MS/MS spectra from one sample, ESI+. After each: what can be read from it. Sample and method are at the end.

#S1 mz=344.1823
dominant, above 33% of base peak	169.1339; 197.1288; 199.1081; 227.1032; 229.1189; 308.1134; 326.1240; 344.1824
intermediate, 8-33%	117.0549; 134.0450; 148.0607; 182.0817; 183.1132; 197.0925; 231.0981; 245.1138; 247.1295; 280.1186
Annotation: [M+H]+ of C15H25N3O6; a weak lead is Pro-Glu-Val, CC(C)C(NC(=O)C(CCC(=O)O)NC(=O)C1CCCN1)C(=O)O or something close to it. Class: Carboxylic acids and derivatives. (p = 0.52). Retention time: 0.6 min.
Ranked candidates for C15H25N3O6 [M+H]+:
- Pro-Glu-Val, CC(C)C(NC(=O)C(CCC(=O)O)NC(=O)C1CCCN1)C(=O)O: 0.43
- not listed: 0.57
Peak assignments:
- 117.0549 C5H9O3+
- 134.0450 C4H8NO4+
- 148.0607 C5H10NO4+
- 169.1339 C9H17N2O+
- 182.0817 C9H12NO3+
- 183.1132 C9H15N2O2+
- 197.0925 C9H13N2O3+
- 197.1288 C10H17N2O2+
- 199.1081 C9H15N2O3+
- 227.1032 C10H15N2O4+
- 229.1189 C10H17N2O4+
- 231.0981 C9H15N2O5+
- 245.1138 C10H17N2O5+
- 247.1295 C10H19N2O5+
- 280.1186 C14H18NO5+
- 344.1824 C15H26N3O6+ (precursor)

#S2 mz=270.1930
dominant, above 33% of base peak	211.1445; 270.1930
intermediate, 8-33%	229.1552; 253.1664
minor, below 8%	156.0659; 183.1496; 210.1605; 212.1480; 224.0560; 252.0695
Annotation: Likely formula C12H23N5O2 ([M+H]+, ion C12H24N5O2+). Class: Carboxylic acids and derivatives. A better scan would help confirm this. (p = 0.89). Retention time: 0.7 min.
Ranked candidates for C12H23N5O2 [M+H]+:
- cyclo(L-Leu-Arg), CC(C)CC1NC(=O)C(CCCNC(=N)N)NC1=O: 0.23
- CCC(C)C1NC(=O)C(CCCNC(=N)N)NC1=O (in silico): 0.03
- not listed: 0.74
Peak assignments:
- 183.1496 C10H19N2O+
- 210.1605 C11H20N3O+
- 211.1445 C11H19N2O2+
- 253.1664 C12H21N4O2+
- 270.1930 C12H24N5O2+ (precursor)

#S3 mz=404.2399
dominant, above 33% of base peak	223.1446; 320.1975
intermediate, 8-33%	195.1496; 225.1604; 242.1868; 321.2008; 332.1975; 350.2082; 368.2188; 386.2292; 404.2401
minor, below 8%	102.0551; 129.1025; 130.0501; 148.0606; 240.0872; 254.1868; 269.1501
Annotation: Likely formula C18H33N3O7 ([M+H]+, ion C18H34N3O7+). (p = 0.80). Retention time: 0.7 min.
Peak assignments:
- 102.0551 C4H8NO2+
- 129.1025 C6H13N2O+
- 130.0501 C5H8NO3+
- 148.0606 C5H10NO4+
- 195.1496 C11H19N2O+
- 223.1446 C12H19N2O2+
- 225.1604 C12H21N2O2+
- 242.1868 C12H24N3O2+
- 254.1868 C13H24N3O2+
- 269.1501 C13H21N2O4+
- 320.1975 C17H26N3O3+
- 332.1975 C18H26N3O3+
- 350.2082 C18H28N3O4+
- 368.2188 C18H30N3O5+
- 386.2292 C18H32N3O6+
- 404.2401 C18H34N3O7+ (precursor)

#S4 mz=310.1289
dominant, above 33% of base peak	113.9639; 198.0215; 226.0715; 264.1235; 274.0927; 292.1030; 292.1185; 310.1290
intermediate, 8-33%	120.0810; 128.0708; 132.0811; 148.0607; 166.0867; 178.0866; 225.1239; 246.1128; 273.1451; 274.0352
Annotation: Tentative composition C15H20NO6+. (p = 0.88). Retention time: 0.7 min.
Peak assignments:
- 120.0810 C8H10N+
- 128.0708 C6H10NO2+
- 132.0811 C9H10N+
- 148.0607 C5H10NO4+
- 166.0867 C9H12NO2+
- 178.0866 C10H12NO2+
- 226.0715 C10H12NO5+
- 246.1128 C14H16NO3+
- 264.1235 C14H18NO4+
- 292.1185 C15H18NO5+
- 310.1290 C15H20NO6+ (precursor)

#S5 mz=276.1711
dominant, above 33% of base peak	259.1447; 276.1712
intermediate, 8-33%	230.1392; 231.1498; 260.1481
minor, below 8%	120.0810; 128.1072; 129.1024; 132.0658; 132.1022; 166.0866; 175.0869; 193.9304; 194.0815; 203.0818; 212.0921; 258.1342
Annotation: Tentative composition C15H22N3O2+. (p = 0.61). Retention time: 0.7 min.
Ranked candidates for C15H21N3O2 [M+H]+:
- 3-(4-aminobutyl)-6-benzylpiperazine-2,5-dione, NCCCCC1NC(=O)C(Cc2ccccc2)NC1=O: 0.28
- not listed: 0.72
Peak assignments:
- 120.0810 C8H10N+
- 128.1072 C7H14NO+
- 129.1024 C6H13N2O+
- 132.1022 C6H14NO2+
- 166.0866 C9H12NO2+
- 175.0869 C10H11N2O+
- 203.0818 C11H11N2O2+
- 231.1498 C14H19N2O+
- 259.1447 C15H19N2O2+
- 276.1712 C15H22N3O2+ (precursor)

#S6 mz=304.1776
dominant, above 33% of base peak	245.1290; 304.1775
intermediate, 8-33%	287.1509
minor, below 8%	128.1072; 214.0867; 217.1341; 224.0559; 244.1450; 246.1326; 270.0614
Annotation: [M+H]+ of C15H21N5O2; a weak lead is N=C(N)NCCCC1NC(=O)C(Cc2ccccc2)NC1=O or something close to it. Class: Carboxylic acids and derivatives. (p = 0.61). Retention time: 0.7 min.
Ranked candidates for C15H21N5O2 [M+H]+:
- N=C(N)NCCCC1NC(=O)C(Cc2ccccc2)NC1=O: 0.61
- not listed: 0.39
Peak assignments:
- 128.1072 C7H14NO+
- 214.0867 C13H12NO2+
- 217.1341 C13H17N2O+
- 244.1450 C14H18N3O+
- 245.1290 C14H17N2O2+
- 287.1509 C15H19N4O2+
- 304.1775 C15H22N5O2+ (precursor)

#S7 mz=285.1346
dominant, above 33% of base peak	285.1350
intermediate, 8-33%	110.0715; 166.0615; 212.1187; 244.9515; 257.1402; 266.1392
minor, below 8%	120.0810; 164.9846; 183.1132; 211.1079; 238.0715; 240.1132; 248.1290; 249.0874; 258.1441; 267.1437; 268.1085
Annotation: [M+H]+ of C15H16N4O2; a weak lead is CYCLO(-HIS-PHE), O=C1NC(Cc2cnc[nH]2)C(=O)NC1Cc1ccccc1 or something close to it. Class: Carboxylic acids and derivatives. (p = 0.60). Retention time: 0.8 min.
Ranked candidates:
- CYCLO(-HIS-PHE), O=C1NC(Cc2cnc[nH]2)C(=O)NC1Cc1ccccc1 as [M+H]+: 0.60
- Phe-his, NC(Cc1ccccc1)C(=O)NC(Cc1cnc[nH]1)C(=O)O as [M+H-H2O]+: 0.07
- not listed: 0.33
Peak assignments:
- 110.0715 C5H8N3+
- 120.0810 C8H10N+
- 166.0615 C7H8N3O2+
- 212.1187 C13H14N3+
- 240.1132 C14H14N3O+
- 257.1402 C14H17N4O+
- 268.1085 C15H14N3O2+
- 285.1350 C15H17N4O2+ (precursor)

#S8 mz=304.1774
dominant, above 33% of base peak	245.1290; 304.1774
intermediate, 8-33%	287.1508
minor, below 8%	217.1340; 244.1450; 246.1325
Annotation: [M+H]+ of C15H21N5O2; a weak lead is N=C(N)NCCCC1NC(=O)C(Cc2ccccc2)NC1=O or something close to it. Class: Carboxylic acids and derivatives. (p = 0.65). Retention time: 0.8 min.
Ranked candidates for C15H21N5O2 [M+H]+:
- N=C(N)NCCCC1NC(=O)C(Cc2ccccc2)NC1=O: 0.65
- not listed: 0.35
Peak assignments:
- 217.1340 C13H17N2O+
- 244.1450 C14H18N3O+
- 245.1290 C14H17N2O2+
- 287.1508 C15H19N4O2+
- 304.1774 C15H22N5O2+ (precursor)

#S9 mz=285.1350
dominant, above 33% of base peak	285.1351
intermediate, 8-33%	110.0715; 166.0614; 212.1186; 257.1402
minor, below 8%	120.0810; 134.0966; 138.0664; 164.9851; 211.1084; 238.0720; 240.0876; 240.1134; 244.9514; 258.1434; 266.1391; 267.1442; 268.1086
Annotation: [M+H]+ of C15H16N4O2; a weak lead is CYCLO(-HIS-PHE), O=C1NC(Cc2cnc[nH]2)C(=O)NC1Cc1ccccc1 or something close to it. Class: Carboxylic acids and derivatives. (p = 0.63). Retention time: 0.9 min.
Ranked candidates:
- CYCLO(-HIS-PHE), O=C1NC(Cc2cnc[nH]2)C(=O)NC1Cc1ccccc1 as [M+H]+: 0.63
- Phe-his, NC(Cc1ccccc1)C(=O)NC(Cc1cnc[nH]1)C(=O)O as [M+H-H2O]+: 0.07
- not listed: 0.30
Peak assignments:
- 110.0715 C5H8N3+
- 120.0810 C8H10N+
- 134.0966 C9H12N+
- 138.0664 C6H8N3O+
- 166.0614 C7H8N3O2+
- 212.1186 C13H14N3+
- 240.1134 C14H14N3O+
- 257.1402 C14H17N4O+
- 268.1086 C15H14N3O2+
- 285.1351 C15H17N4O2+ (precursor)

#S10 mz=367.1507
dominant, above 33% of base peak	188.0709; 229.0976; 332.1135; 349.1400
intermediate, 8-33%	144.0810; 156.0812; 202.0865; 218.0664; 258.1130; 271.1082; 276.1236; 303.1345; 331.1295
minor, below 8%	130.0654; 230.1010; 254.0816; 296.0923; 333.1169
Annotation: Likely 1-beta-D-Glucopyranosyl-L-tryptophan, NC(Cc1cn(C2OC(CO)C(O)C(O)C2O)c2ccccc12)C(=O)O or a close isomer (C17H22N2O7, [M+H]+). (p = 0.84). Retention time: 0.9 min.
Ranked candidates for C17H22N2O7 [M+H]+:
- Tryptophan 2-C-mannoside, NC(Cc1c(C2OC(CO)C(O)C(O)C2O)[nH]c2ccccc12)C(=O)O: 0.30
- 1-beta-D-Glucopyranosyl-L-tryptophan, NC(Cc1cn(C2OC(CO)C(O)C(O)C2O)c2ccccc12)C(=O)O: 0.22
- O=C(O)C1Cc2c([nH]c3ccccc23)C(C(O)C(O)C(O)C(O)CO)N1: 0.03
- not listed: 0.45
Peak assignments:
- 130.0654 C9H8N+
- 144.0810 C10H10N+
- 156.0812 C11H10N+
- 188.0709 C11H10NO2+
- 202.0865 C12H12NO2+
- 218.0664 C8H12NO6+
- 229.0976 C13H13N2O2+
- 254.0816 C15H12NO3+
- 258.1130 C15H16NO3+
- 271.1082 C15H15N2O3+
- 276.1236 C15H18NO4+
- 296.0923 C17H14NO4+
- 303.1345 C16H19N2O4+
- 331.1295 C17H19N2O5+
- 332.1135 C17H18NO6+
- 349.1400 C17H21N2O6+

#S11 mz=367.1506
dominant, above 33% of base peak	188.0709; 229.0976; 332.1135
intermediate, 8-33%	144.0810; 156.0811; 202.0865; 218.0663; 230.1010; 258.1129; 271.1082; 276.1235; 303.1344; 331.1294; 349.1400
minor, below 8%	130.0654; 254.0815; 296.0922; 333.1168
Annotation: Likely 1-beta-D-Glucopyranosyl-L-tryptophan, NC(Cc1cn(C2OC(CO)C(O)C(O)C2O)c2ccccc12)C(=O)O or a close isomer (C17H22N2O7, [M+H]+). (p = 0.84). Retention time: 1.0 min.
Ranked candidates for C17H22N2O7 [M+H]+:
- Tryptophan 2-C-mannoside, NC(Cc1c(C2OC(CO)C(O)C(O)C2O)[nH]c2ccccc12)C(=O)O: 0.30
- 1-beta-D-Glucopyranosyl-L-tryptophan, NC(Cc1cn(C2OC(CO)C(O)C(O)C2O)c2ccccc12)C(=O)O: 0.22
- O=C(O)C1Cc2c([nH]c3ccccc23)C(C(O)C(O)C(O)C(O)CO)N1: 0.03
- not listed: 0.45
Peak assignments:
- 130.0654 C9H8N+
- 144.0810 C10H10N+
- 156.0811 C11H10N+
- 188.0709 C11H10NO2+
- 202.0865 C12H12NO2+
- 218.0663 C8H12NO6+
- 229.0976 C13H13N2O2+
- 254.0815 C15H12NO3+
- 258.1129 C15H16NO3+
- 271.1082 C15H15N2O3+
- 276.1235 C15H18NO4+
- 296.0922 C17H14NO4+
- 303.1344 C16H19N2O4+
- 331.1294 C17H19N2O5+
- 332.1135 C17H18NO6+
- 349.1400 C17H21N2O6+

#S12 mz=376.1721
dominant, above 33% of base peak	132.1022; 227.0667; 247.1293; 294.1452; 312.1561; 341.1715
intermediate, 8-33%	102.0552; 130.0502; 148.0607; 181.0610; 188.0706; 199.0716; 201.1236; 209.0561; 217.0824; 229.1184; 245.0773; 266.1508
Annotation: Likely formula C15H25N3O8 ([M+H]+, ion C15H26N3O8+). Class: Polypeptides. (p = 0.98). Retention time: 1.0 min.
Peak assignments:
- 102.0552 C4H8NO2+
- 130.0502 C5H8NO3+
- 132.1022 C6H14NO2+
- 148.0607 C5H10NO4+
- 181.0610 C8H9N2O3+
- 188.0706 C11H10NO2+
- 199.0716 C8H11N2O4+
- 201.1236 C9H17N2O3+
- 217.0824 C8H13N2O5+
- 227.0667 C9H11N2O5+
- 229.1184 C10H17N2O4+
- 245.0773 C9H13N2O6+
- 247.1293 C10H19N2O5+
- 266.1508 C13H20N3O3+
- 294.1452 C14H20N3O4+
- 312.1561 C14H22N3O5+

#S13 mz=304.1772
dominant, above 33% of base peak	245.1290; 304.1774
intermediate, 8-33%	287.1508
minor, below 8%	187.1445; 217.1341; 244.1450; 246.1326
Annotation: [M+H]+ of C15H21N5O2; a weak lead is N=C(N)NCCCC1NC(=O)C(Cc2ccccc2)NC1=O or something close to it. Class: Carboxylic acids and derivatives. (p = 0.64). Retention time: 1.0 min.
Ranked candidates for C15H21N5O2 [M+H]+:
- N=C(N)NCCCC1NC(=O)C(Cc2ccccc2)NC1=O: 0.64
- not listed: 0.36
Peak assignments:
- 187.1445 C9H19N2O2+
- 217.1341 C13H17N2O+
- 244.1450 C14H18N3O+
- 245.1290 C14H17N2O2+
- 287.1508 C15H19N4O2+
- 304.1774 C15H22N5O2+ (precursor)

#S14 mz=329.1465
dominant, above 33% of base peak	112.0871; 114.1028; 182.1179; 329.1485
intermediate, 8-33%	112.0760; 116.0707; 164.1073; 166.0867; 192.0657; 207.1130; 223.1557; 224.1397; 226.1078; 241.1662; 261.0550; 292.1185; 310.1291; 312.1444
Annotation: Tentative composition C16H22N2NaO4+. Another ion of the same compound would help confirm this. (p = 0.56). Retention time: 1.0 min.
Peak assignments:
- 112.0760 C6H10NO+
- 116.0707 C5H10NO2+
- 164.1073 C10H14NO+
- 166.0867 C9H12NO2+
- 182.1179 C10H16NO2+
- 192.0657 C10H10NO3+
- 207.1130 C11H15N2O2+
- 226.1078 C11H16NO4+
- 312.1444 C16H21N2NaO3+•
- 329.1485 C16H22N2NaO4+ (precursor)

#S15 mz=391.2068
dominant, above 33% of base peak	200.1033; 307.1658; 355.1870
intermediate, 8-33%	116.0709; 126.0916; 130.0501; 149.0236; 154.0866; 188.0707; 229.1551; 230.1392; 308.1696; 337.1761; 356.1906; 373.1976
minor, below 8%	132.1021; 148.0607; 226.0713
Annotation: Tentative composition C17H31N2O8+. (p = 0.76). Retention time: 1.1 min.
Peak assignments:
- 116.0709 C5H10NO2+
- 126.0916 C7H12NO+
- 130.0501 C5H8NO3+
- 132.1021 C6H14NO2+
- 148.0607 C5H10NO4+
- 149.0236 C8H5O3+
- 154.0866 C8H12NO2+
- 188.0707 C11H10NO2+
- 229.1551 C11H21N2O3+
- 230.1392 C11H20NO4+
- 307.1658 C16H23N2O4+
- 337.1761 C17H25N2O5+
- 355.1870 C17H27N2O6+
- 373.1976 C17H29N2O7+

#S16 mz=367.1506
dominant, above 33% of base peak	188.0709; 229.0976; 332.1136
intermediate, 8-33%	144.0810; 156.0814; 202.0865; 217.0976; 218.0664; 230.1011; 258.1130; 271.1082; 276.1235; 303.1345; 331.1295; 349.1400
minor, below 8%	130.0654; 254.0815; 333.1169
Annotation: Likely 1-beta-D-Glucopyranosyl-L-tryptophan, NC(Cc1cn(C2OC(CO)C(O)C(O)C2O)c2ccccc12)C(=O)O or a close isomer (C17H22N2O7, [M+H]+). (p = 0.84). Retention time: 1.1 min.
Ranked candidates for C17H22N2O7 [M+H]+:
- Tryptophan 2-C-mannoside, NC(Cc1c(C2OC(CO)C(O)C(O)C2O)[nH]c2ccccc12)C(=O)O: 0.30
- 1-beta-D-Glucopyranosyl-L-tryptophan, NC(Cc1cn(C2OC(CO)C(O)C(O)C2O)c2ccccc12)C(=O)O: 0.22
- O=C(O)C1Cc2c([nH]c3ccccc23)C(C(O)C(O)C(O)C(O)CO)N1: 0.03
- not listed: 0.45
Peak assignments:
- 130.0654 C9H8N+
- 144.0810 C10H10N+
- 156.0814 C11H10N+
- 188.0709 C11H10NO2+
- 202.0865 C12H12NO2+
- 217.0976 C12H13N2O2+
- 218.0664 C8H12NO6+
- 229.0976 C13H13N2O2+
- 254.0815 C15H12NO3+
- 258.1130 C15H16NO3+
- 271.1082 C15H15N2O3+
- 276.1235 C15H18NO4+
- 303.1345 C16H19N2O4+
- 331.1295 C17H19N2O5+
- 332.1136 C17H18NO6+
- 349.1400 C17H21N2O6+

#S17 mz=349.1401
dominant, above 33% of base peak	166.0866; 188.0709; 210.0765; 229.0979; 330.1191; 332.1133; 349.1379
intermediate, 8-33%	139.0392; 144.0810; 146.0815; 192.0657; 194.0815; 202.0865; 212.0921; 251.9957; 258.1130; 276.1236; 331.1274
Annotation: [M+H]+ of C17H20N2O6; a weak lead is O=C(O)CCCC(NC(Cc1c[nH]c2ccccc12)C(=O)O)C(=O)O or something close to it. (p = 0.55). Retention time: 1.1 min.
Ranked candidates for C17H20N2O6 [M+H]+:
- O=C(O)CCCC(NC(Cc1c[nH]c2ccccc12)C(=O)O)C(=O)O: 0.28
- CC(=O)OC(C)C(NC(Cc1c[nH]c2ccccc12)C(=O)O)C(=O)O: 0.05
- not listed: 0.67
Peak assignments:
- 139.0392 C7H7O3+
- 144.0810 C10H10N+
- 146.0815 C6H12NO3+
- 166.0866 C9H12NO2+
- 188.0709 C11H10NO2+
- 192.0657 C10H10NO3+
- 194.0815 C10H12NO3+
- 202.0865 C12H12NO2+
- 210.0765 C10H12NO4+
- 212.0921 C10H14NO4+
- 229.0979 C13H13N2O2+
- 258.1130 C15H16NO3+
- 276.1236 C15H18NO4+
- 332.1133 C17H18NO6+
- 349.1379 C17H21N2O6+ (precursor)

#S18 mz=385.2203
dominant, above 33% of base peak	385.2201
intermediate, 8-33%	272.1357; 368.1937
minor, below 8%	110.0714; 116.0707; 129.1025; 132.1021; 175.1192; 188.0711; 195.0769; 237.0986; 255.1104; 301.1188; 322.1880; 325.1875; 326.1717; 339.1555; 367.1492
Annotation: Mass differences fit NH3 to 368.1937. Small ions: 132.1021 C6H14NO2+, 129.1025 C6H13N2O+, 116.0707 C5H10NO2+, 110.0714 C5H8N3+. No formula scored well. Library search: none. Retention time: 1.1 min.

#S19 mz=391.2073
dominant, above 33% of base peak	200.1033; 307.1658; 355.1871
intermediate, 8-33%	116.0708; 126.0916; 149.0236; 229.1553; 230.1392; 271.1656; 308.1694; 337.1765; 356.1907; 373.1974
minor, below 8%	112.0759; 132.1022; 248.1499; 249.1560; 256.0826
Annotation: Tentative composition C17H31N2O8+. (p = 0.76). Retention time: 1.1 min.
Peak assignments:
- 112.0759 C6H10NO+
- 116.0708 C5H10NO2+
- 126.0916 C7H12NO+
- 132.1022 C6H14NO2+
- 149.0236 C8H5O3+
- 229.1553 C11H21N2O3+
- 230.1392 C11H20NO4+
- 248.1499 C11H22NO5+
- 271.1656 C13H23N2O4+
- 307.1658 C16H23N2O4+
- 337.1765 C17H25N2O5+
- 355.1871 C17H27N2O6+
- 373.1974 C17H29N2O7+

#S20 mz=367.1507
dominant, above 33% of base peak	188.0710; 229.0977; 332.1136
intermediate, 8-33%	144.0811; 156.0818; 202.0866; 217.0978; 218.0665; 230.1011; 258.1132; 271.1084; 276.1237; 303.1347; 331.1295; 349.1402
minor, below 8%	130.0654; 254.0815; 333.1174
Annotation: Likely 1-beta-D-Glucopyranosyl-L-tryptophan, NC(Cc1cn(C2OC(CO)C(O)C(O)C2O)c2ccccc12)C(=O)O or a close isomer (C17H22N2O7, [M+H]+). (p = 0.84). Retention time: 1.2 min.
Ranked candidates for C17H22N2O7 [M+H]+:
- Tryptophan 2-C-mannoside, NC(Cc1c(C2OC(CO)C(O)C(O)C2O)[nH]c2ccccc12)C(=O)O: 0.30
- 1-beta-D-Glucopyranosyl-L-tryptophan, NC(Cc1cn(C2OC(CO)C(O)C(O)C2O)c2ccccc12)C(=O)O: 0.22
- O=C(O)C1Cc2c([nH]c3ccccc23)C(C(O)C(O)C(O)C(O)CO)N1: 0.03
- not listed: 0.45
Peak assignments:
- 130.0654 C9H8N+
- 144.0811 C10H10N+
- 156.0818 C11H10N+
- 188.0710 C11H10NO2+
- 202.0866 C12H12NO2+
- 217.0978 C12H13N2O2+
- 218.0665 C8H12NO6+
- 229.0977 C13H13N2O2+
- 254.0815 C15H12NO3+
- 258.1132 C15H16NO3+
- 271.1084 C15H15N2O3+
- 276.1237 C15H18NO4+
- 303.1347 C16H19N2O4+
- 331.1295 C17H19N2O5+
- 332.1136 C17H18NO6+
- 349.1402 C17H21N2O6+

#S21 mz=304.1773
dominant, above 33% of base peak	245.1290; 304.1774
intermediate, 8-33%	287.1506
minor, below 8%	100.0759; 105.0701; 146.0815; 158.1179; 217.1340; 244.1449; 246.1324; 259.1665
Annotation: [M+H]+ of C15H21N5O2; a weak lead is N=C(N)NCCCC1NC(=O)C(Cc2ccccc2)NC1=O or something close to it. Class: Carboxylic acids and derivatives. (p = 0.64). Retention time: 1.2 min.
Ranked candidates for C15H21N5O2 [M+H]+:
- N=C(N)NCCCC1NC(=O)C(Cc2ccccc2)NC1=O: 0.64
- not listed: 0.36
Peak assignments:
- 100.0759 C5H10NO+
- 105.0701 C8H9+
- 158.1179 C8H16NO2+
- 217.1340 C13H17N2O+
- 244.1449 C14H18N3O+
- 245.1290 C14H17N2O2+
- 287.1506 C15H19N4O2+
- 304.1774 C15H22N5O2+ (precursor)

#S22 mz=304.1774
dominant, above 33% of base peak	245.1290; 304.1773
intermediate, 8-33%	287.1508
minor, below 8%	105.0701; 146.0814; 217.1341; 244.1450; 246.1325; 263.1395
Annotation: [M+H]+ of C15H21N5O2; a weak lead is N=C(N)NCCCC1NC(=O)C(Cc2ccccc2)NC1=O or something close to it. Class: Carboxylic acids and derivatives. (p = 0.65). Retention time: 1.3 min.
Ranked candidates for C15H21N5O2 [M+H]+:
- N=C(N)NCCCC1NC(=O)C(Cc2ccccc2)NC1=O: 0.65
- not listed: 0.35
Peak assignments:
- 105.0701 C8H9+
- 217.1341 C13H17N2O+
- 244.1450 C14H18N3O+
- 245.1290 C14H17N2O2+
- 287.1508 C15H19N4O2+
- 304.1773 C15H22N5O2+ (precursor)

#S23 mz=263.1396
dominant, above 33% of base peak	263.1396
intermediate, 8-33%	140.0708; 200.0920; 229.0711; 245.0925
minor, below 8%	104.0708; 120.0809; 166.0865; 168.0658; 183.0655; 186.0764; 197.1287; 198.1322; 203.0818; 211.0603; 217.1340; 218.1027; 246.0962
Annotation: Ion formula C14H19N2O3+; adduct and structure open. A better scan would help confirm this. Retention time: 1.4 min.

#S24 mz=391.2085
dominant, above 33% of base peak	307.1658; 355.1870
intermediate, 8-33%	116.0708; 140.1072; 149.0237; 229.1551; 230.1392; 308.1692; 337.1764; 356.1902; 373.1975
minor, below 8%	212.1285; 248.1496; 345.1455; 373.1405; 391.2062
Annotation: Tentative composition C17H31N2O8+. (p = 0.76). Retention time: 1.4 min.
Peak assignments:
- 116.0708 C5H10NO2+
- 140.1072 C8H14NO+
- 149.0237 C8H5O3+
- 212.1285 C11H18NO3+
- 229.1551 C11H21N2O3+
- 230.1392 C11H20NO4+
- 248.1496 C11H22NO5+
- 307.1658 C16H23N2O4+
- 337.1764 C17H25N2O5+
- 355.1870 C17H27N2O6+
- 373.1975 C17H29N2O7+
- 391.2062 C17H31N2O8+ (precursor)

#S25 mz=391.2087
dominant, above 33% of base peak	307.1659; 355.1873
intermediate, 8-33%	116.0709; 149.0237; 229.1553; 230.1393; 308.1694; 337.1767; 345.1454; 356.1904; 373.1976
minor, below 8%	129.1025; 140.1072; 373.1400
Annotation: Tentative composition C17H31N2O8+. (p = 0.76). Retention time: 1.5 min.
Peak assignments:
- 116.0709 C5H10NO2+
- 129.1025 C6H13N2O+
- 140.1072 C8H14NO+
- 149.0237 C8H5O3+
- 229.1553 C11H21N2O3+
- 230.1393 C11H20NO4+
- 307.1659 C16H23N2O4+
- 337.1767 C17H25N2O5+
- 355.1873 C17H27N2O6+
- 373.1976 C17H29N2O7+

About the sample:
Sample origin: Novosphingobium sp. CF614
Mass spectrometer: Q Exactive
Sample metadata: method: C18 reverse phase, positive mode, Q Exactive; strain: Novosphingobium sp. CF614; extract: methanol-water (1:1); medium: R2A; material: culture supernatant
Title: Populus trees 153 microbial isolates
Tags: Populus tree, Plant-microbiome
